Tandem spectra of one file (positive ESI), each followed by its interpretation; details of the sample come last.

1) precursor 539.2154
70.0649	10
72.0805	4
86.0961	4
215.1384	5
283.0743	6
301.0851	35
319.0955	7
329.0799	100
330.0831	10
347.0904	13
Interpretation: Tentative formulas, best first: C32H31N2O6+ (score 0.62, explains 93%). Top candidate: [M+H]+ of C32H30N2O6. Assuming C32H31N2O6+: main product ions: 347.0904 C21H15O5+, 329.0799 C21H13O4+, 319.0955 C20H15O4+, 301.0851 C20H13O3+, 283.0743 C20H11O2+, 215.1384 C10H19N2O3+, 72.0805 C4H10N+, 70.0649 C4H8N+. Elutes at 8.9 min.

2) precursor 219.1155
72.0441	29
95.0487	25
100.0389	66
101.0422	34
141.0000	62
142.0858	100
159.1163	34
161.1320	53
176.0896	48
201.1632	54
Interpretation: Best ion formula, uncertain: C9H19N2O2S+. This spectrum alone may not be enough to confirm it. Elutes at 9.5 min.
Possible structures for C9H18N2O2S [M+H]+ (probability): N-[3-oxo-3-(2-sulfanylethylamino)propyl]butanamide, CCCC(=O)NCCC(=O)NCCS, p=0.37; none of these, p=0.63
Fragment ions: 142.0858 C7H12NO2+ (C2H7NS lost); 101.0422 C5H9S+ (C4H10N2O2 lost); 100.0389 C4H6NO2+ (C5H13NS lost); 95.0487 C6H7O+ (C3H12N2OS lost); 72.0441 C3H6NO+ (C6H13NOS lost)

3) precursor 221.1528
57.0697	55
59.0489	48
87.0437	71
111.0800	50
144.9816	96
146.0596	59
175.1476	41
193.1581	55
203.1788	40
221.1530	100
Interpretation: The ion is C14H21O2+. Elutes at 9.1 min.
Fragment ions: 221.1530 C14H21O2+ precursor; 193.1581 C13H21O+ (CO lost); 175.1476 C13H19+ (CH2O2 lost); 111.0800 C7H11O+ (C7H10O lost); 87.0437 C4H7O2+ (C10H14 lost); 59.0489 C3H7O+ (C11H14O lost); 57.0697 C4H9+ (C10H12O2 lost)

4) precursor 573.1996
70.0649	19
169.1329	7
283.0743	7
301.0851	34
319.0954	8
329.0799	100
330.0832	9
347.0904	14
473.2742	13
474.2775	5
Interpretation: Tentative formulas, best first: C35H29N2O6+ (score 0.76, explains 81%). Top candidate: [M+H]+ of C35H28N2O6. Assuming C35H29N2O6+: assigned ions: 347.0904 C21H15O5+, 329.0799 C21H13O4+, 319.0954 C20H15O4+, 301.0851 C20H13O3+, 283.0743 C20H11O2+, 70.0649 C4H8N+. Elutes at 8.9 min.

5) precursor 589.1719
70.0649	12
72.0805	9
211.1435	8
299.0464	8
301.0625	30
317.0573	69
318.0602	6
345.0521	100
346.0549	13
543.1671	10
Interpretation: Low-mass fragments fit 72.0805 C4H10N+, 70.0649 C4H8N+. Elutes at 8.9 min.

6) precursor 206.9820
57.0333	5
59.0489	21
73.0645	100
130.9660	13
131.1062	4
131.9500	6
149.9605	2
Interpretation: Unassigned. Elutes at 9.2 min.

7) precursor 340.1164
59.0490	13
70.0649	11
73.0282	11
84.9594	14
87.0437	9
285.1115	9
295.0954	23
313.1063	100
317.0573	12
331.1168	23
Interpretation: Losses from the precursor: HCN to 313.1063, CH3NO to 295.0954. Tentative formulas, best first: C19H18NO5+ (score 0.58, explains 65%). Top candidate: [M+H]+ of C19H17NO5. Assuming C19H18NO5+: peaks explained: 313.1063 C18H17O5+, 295.0954 C18H15O4+, 285.1115 C17H17O4+, 87.0437 C4H7O2+, 73.0282 C3H5O2+, 70.0649 C4H8N+, 59.0490 C3H7O+. Elutes at 8.9 min.

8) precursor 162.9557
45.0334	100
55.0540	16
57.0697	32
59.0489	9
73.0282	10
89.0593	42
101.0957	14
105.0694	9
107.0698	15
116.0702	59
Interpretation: Unknown. Elutes at 9.2 min.

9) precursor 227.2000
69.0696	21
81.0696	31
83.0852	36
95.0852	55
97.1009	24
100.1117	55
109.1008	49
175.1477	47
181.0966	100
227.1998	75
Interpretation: Low-mass fragments fit 109.1008 C8H13+, 97.1009 C7H13+, 95.0852 C7H11+, 83.0852 C6H11+, 81.0696 C6H9+, 69.0696 C5H9+. Elutes at 9.2 min.

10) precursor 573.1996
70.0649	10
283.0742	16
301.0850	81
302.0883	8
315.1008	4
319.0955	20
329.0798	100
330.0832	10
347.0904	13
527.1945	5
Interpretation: Tentative formulas, best first: C35H29N2O6+ (score 0.81, explains 95%). Top candidate: [M+H]+ of C35H28N2O6. Assuming C35H29N2O6+: assigned ions: 527.1945 C34H27N2O4+, 347.0904 C21H15O5+, 329.0798 C21H13O4+, 319.0955 C20H15O4+, 315.1008 C21H15O3+, 301.0850 C20H13O3+, 283.0742 C20H11O2+, 70.0649 C4H8N+. Elutes at 9.3 min.

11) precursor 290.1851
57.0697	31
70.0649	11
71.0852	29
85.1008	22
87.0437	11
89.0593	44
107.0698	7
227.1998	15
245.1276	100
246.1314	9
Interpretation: Best ion formula, uncertain: C16H24N3O2+. Elutes at 8.9 min.
Fragment ions: 245.1276 C14H17N2O2+ (C2H7N lost); 87.0437 C4H7O2+; 85.1008 C6H13+; 71.0852 C5H11+; 70.0649 C4H8N+; 57.0697 C4H9+

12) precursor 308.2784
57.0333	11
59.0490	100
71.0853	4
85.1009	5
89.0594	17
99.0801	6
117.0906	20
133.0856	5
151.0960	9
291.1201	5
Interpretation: Best ion formula, uncertain: C16H38NO4+. Elutes at 9.3 min.
Fragment ions: 151.0960 C6H15O4+ (C10H23N lost); 117.0906 C6H13O2+ (C10H25NO2 lost); 99.0801 C6H11O+; 85.1009 C6H13+; 71.0853 C5H11+; 59.0490 C3H7O+; 57.0333 C3H5O+

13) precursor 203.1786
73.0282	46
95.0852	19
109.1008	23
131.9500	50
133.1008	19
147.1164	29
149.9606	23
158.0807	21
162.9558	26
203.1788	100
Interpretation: The ion is C15H23+. Elutes at 9.2 min.

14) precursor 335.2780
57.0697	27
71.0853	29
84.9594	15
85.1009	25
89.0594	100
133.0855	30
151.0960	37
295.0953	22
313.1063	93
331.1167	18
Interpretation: [M+H]+ of C18H38O5; a weak lead is 2-[2-[2-(2-decoxyethoxy)ethoxy]ethoxy]ethanol, CCCCCCCCCCOCCOCCOCCOCCO or something close to it. Elutes at 9.2 min.
Possible structures for C18H38O5 [M+H]+ (probability): 2-[2-[2-(2-decoxyethoxy)ethoxy]ethoxy]ethanol, CCCCCCCCCCOCCOCCOCCOCCO, p=0.23; none of these, p=0.77
Fragment ions: 151.0960 C6H15O4+ (C12H24O lost); 85.1009 C6H13+; 71.0853 C5H11+; 57.0697 C4H9+

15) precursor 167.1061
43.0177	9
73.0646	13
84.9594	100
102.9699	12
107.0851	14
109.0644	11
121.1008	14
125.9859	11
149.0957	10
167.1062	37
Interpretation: Likely formula C10H14O2 ([M+H]+, ion C10H15O2+). Elutes at 9.3 min.

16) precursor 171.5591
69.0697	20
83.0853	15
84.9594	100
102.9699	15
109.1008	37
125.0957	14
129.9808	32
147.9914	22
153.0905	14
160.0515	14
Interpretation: Not annotated. Elutes at 8.9 min.

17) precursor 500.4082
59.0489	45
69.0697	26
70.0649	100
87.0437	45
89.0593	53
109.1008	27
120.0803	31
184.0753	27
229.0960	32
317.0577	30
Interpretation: Best ion formula, uncertain: C32H54NO3+. This scan alone may not settle the call. Elutes at 9.3 min.
Fragment ions: 184.0753 C12H10NO+; 109.1008 C8H13+; 87.0437 C4H7O2+; 69.0697 C5H9+; 59.0489 C3H7O+

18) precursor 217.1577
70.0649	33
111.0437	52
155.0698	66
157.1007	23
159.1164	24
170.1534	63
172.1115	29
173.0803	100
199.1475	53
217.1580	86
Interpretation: Losses from the precursor: H2O to 199.1475. Low-mass fragments fit 172.1115 C12H14N+, 159.1164 C12H15+, 157.1007 C12H13+. Elutes at 9.2 min.

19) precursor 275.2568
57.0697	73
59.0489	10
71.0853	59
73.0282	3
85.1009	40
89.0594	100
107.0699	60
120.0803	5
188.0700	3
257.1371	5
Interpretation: [M+H]+ of C16H34O3; probably 2-(2-dodecoxyethoxy)ethanol, CCCCCCCCCCCCOCCOCCO or a near isomer. Elutes at 8.9 min.
Possible structures for C16H34O3 [M+H]+ (probability): 2-(2-dodecoxyethoxy)ethanol, CCCCCCCCCCCCOCCOCCO, p=0.77; none of these, p=0.23
Fragment ions: 107.0699 C4H11O3+ (C12H24 lost); 85.1009 C6H13+ (C10H22O3 lost); 71.0853 C5H11+; 59.0489 C3H7O+; 57.0697 C4H9+

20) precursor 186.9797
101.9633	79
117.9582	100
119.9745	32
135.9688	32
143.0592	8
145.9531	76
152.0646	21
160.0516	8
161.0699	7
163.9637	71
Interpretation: Reads as inorganic or metal-containing ion. Elutes at 9.3 min.

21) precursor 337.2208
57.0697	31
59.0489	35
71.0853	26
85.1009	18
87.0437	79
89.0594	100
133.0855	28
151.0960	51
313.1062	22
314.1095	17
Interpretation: Likely formula C16H32O7 ([M+H]+, ion C16H33O7+). Elutes at 9.2 min.
Fragment ions: 151.0960 C6H15O4+ (C10H18O3 lost); 133.0855 C6H13O3+; 89.0594 C4H9O2+; 87.0437 C4H7O2+; 85.1009 C6H13+; 71.0853 C5H11+; 59.0489 C3H7O+; 57.0697 C4H9+

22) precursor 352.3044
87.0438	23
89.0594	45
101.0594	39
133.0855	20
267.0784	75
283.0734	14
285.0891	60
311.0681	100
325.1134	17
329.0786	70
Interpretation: The ion is C18H42NO5+. This scan alone may not settle the call. Some main peaks are unassigned, so the spectrum may be mixed. Elutes at 9.3 min.

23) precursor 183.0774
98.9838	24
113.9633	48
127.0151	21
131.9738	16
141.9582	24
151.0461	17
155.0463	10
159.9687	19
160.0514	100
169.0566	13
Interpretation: Best ion formula, uncertain: C6H16O4P+. This scan alone may not settle the call. Some main peaks are unassigned, so the spectrum may be mixed. Elutes at 9.3 min.

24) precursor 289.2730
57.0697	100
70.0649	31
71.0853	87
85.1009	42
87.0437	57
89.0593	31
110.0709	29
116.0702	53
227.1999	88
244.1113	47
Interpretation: Low-mass fragments fit 89.0593 C4H9O2+, 87.0437 C4H7O2+, 85.1009 C6H13+, 71.0853 C5H11+, 70.0649 C4H8N+, 57.0697 C4H9+. Possible markers: 89.0593 (polyethylene glycol unit), 70.0649 (proline immonium). Elutes at 9.2 min.

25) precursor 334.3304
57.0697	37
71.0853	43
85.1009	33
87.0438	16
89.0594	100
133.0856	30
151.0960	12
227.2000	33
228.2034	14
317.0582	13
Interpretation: Likely formula C19H40O3 ([M+NH4]+, ion C19H44NO3+). Elutes at 9.0 min.
Possible structures for C19H40O3 [M+NH4]+ (probability): 2-(2-pentadecoxyethoxy)ethanol, CCCCCCCCCCCCCCCOCCOCCO, p=0.46; none of these, p=0.54
Fragment ions: 87.0438 C4H7O2+; 85.1009 C6H13+; 71.0853 C5H11+; 57.0697 C4H9+

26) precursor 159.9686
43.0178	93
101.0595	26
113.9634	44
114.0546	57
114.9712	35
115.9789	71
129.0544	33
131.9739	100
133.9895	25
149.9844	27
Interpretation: Probably not a sample metabolite as such: iron adduct ion, FeC3H6NO3+. Elutes at 9.0 min.

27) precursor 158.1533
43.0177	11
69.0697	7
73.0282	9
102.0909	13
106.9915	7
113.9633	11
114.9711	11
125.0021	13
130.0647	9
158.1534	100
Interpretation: Likely formula C9H19NO ([M+H]+, ion C9H20NO+). Elutes at 9.5 min.

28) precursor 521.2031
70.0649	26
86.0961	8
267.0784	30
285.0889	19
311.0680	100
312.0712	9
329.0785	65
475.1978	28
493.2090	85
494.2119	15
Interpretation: Losses from the precursor: CO to 493.2090, CH2O2 to 475.1978. Low-mass fragments fit 86.0961 C5H12N+, 70.0649 C4H8N+. Possible markers: 70.0649 (proline immonium). Elutes at 8.9 min.

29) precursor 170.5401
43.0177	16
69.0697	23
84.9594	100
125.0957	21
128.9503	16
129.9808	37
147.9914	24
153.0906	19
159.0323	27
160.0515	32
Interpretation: Unknown. Elutes at 9.3 min.

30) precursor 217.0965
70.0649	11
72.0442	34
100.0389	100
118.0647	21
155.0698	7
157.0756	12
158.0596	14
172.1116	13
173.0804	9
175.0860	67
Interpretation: [M+H]+ of C12H12N2O2; best candidate, uncertain: N-Acetyl-beta-oxotryptamine, CC(=O)NCC(=O)c1c[nH]c2ccccc12. Elutes at 9.5 min.
Possible structures for C12H12N2O2 [M+H]+ (probability): N-Acetyl-beta-oxotryptamine, CC(=O)NCC(=O)c1c[nH]c2ccccc12, p=0.55; none of these, p=0.45
Fragment ions: 175.0860 C10H11N2O+ (C2H2O lost); 158.0596 C10H8NO+ (C2H5NO lost); 157.0756 C10H9N2+ (C2H4O2 lost); 118.0647 C8H8N+ (C4H5NO2 lost); 100.0389 C4H6NO2+ (C8H7N lost); 72.0442 C3H6NO+ (C9H7NO lost); 70.0649 C4H8N+ (C8H5NO2 lost)

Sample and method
Organism: Archangium primigenium
MS platform: Orbitrap Fusion
Method: Orbitrap Fusion
Study: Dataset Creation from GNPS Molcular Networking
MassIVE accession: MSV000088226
